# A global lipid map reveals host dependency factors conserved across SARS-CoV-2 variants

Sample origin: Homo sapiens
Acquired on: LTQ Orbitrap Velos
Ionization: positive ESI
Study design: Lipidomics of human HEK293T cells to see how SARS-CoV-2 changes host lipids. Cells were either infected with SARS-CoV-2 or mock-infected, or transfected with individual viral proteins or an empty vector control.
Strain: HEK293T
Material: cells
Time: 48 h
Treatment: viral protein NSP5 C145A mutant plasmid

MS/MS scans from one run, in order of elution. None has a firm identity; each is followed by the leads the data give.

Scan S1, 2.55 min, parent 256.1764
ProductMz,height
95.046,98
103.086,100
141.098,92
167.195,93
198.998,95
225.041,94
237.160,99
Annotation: Best ion formula, uncertain: C10H26NO6+. This ion alone may not settle the call.

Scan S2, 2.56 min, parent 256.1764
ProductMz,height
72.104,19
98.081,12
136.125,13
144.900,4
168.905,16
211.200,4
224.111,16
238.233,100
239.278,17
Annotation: Best ion formula, uncertain: C10H26NO6+. This ion alone may not settle the call. Much of the strong signal is not assigned to this ion.

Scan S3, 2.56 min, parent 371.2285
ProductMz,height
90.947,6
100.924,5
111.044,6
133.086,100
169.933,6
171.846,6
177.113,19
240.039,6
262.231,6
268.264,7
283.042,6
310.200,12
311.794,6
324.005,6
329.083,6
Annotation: Ion formula C16H35O9+; adduct and structure open. This scan alone may not settle the call.
Assigned peaks: m/z 111.044 C6H7O2+ | m/z 133.086 C6H13O3+ | m/z 177.113 C8H17O4+
